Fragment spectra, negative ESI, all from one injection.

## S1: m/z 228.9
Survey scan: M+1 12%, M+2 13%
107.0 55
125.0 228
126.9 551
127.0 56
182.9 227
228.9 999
Likely inorganic or metal-containing ion. A better scan would help confirm this. Eluted at 28 s.

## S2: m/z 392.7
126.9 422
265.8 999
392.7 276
Likely inorganic or metal-containing ion. A better scan would help confirm this. Eluted at 38 s.

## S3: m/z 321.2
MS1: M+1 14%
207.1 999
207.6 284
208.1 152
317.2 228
Likely multiply charged ion. Another ion of the same compound would help confirm this. Eluted at 439 s.

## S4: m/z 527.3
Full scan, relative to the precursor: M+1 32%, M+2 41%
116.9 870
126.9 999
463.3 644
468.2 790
Tentative composition C25H48ClO9-. Another ion of the same compound would help confirm this. Eluted at 480 s.

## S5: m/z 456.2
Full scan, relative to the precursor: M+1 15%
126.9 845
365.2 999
Likely multiply charged ion. Another ion of the same compound would help confirm this. Eluted at 505 s.

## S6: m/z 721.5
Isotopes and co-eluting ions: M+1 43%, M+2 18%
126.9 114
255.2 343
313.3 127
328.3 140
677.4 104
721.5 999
Tentative composition C38H74O10P-. Eluted at 580 s.

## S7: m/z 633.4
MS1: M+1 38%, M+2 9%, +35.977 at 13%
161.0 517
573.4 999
Composition C37H61O8-; not identified further. A better scan would help confirm this. Eluted at 630 s.

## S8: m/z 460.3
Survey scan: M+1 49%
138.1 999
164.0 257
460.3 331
Composition C28H46NO4-; not identified further. A better scan would help confirm this. Eluted at 675 s.
Ranked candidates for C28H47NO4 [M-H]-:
0.22 CC(=CCOC(=O)CCC1=C(C)C(O)=NC1=O)CCCC(C)CCCC(C)CCCC(C)C
0.78 none of these

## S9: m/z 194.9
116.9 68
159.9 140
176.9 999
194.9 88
Likely inorganic or metal-containing ion. A better scan would help confirm this. Eluted at 895 s.

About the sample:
Source: Asparagopsis taxiformis
Instrument: Bruker timsTOF
Material: gametophyte thalli
Sampling year: 2022
Time: Summer
Run details: sample source: sample
Dataset: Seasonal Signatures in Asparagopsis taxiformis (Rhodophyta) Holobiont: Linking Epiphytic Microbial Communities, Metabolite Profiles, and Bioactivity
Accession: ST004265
